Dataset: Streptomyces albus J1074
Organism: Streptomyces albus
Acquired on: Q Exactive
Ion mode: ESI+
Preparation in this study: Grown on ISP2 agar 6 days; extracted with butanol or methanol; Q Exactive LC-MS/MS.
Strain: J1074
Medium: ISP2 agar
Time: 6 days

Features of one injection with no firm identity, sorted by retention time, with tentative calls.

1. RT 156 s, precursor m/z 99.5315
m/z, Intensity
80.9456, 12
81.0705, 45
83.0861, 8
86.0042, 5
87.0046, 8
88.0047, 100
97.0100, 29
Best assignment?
Unassigned.

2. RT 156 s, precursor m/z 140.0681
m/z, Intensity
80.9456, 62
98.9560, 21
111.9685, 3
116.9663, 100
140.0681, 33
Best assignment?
Reads as inorganic or metal-containing ion. Confidence 0.80.

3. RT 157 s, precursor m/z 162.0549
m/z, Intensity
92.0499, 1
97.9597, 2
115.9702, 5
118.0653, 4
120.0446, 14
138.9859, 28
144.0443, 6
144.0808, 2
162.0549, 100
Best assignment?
Ion C9H8NO2+, likely [M+H]+ of C9H7NO2; structure open.

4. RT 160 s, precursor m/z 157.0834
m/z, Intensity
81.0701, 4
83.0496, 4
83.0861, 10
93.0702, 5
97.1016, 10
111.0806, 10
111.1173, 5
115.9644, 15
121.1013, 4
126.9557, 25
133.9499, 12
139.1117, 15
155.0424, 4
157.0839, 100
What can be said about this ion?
Low-mass fragments fit 83.0496 C5H7O+.

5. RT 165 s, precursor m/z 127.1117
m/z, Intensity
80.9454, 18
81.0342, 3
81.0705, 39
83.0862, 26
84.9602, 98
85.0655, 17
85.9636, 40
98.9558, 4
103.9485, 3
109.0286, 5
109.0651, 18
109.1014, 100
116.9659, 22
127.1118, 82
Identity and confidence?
The ion is C8H15O+.

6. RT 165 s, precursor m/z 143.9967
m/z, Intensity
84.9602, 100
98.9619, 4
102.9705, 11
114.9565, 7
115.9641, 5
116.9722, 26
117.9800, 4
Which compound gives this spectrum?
Reads as inorganic or metal-containing ion. Confidence 0.80.

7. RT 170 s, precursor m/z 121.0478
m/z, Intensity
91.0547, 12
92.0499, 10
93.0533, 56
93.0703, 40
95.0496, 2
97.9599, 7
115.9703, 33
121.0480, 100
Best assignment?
Mass differences fit CO to 93.0533.

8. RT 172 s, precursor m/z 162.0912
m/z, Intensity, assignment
97.9597, 5, 
115.9703, 19, 
118.0653, 14, C8H8N+ loss of C2H4O
120.0446, 19, C7H6NO+ loss of C3H6
138.9859, 100, 
144.0444, 8, 
144.0807, 91, C10H10N+ loss of H2O
162.0909, 21, C10H12NO+ precursor
What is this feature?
Best ion formula, uncertain: C10H12NO+. The call may need more than this one scan. Confidence 0.74.
Ranked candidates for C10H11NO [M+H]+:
  Indole-3-ethanol, OCCc1c[nH]c2ccccc12 0.16
  9,9a-dihydro-8H-cyclohepta[b]pyridin-8-ol, OC1C=CC=C2C=CC=NC2C1 0.13
  8-methyl-2-oxido-3,4-dihydroisoquinolin-2-ium, Cc1cccc2c1C=[N+]([O-])CC2 0.04
  1-[5-methyl-2-(methylideneamino)phenyl]ethanone, C=Nc1ccc(C)cc1C(C)=O 0.03
  not listed 0.64
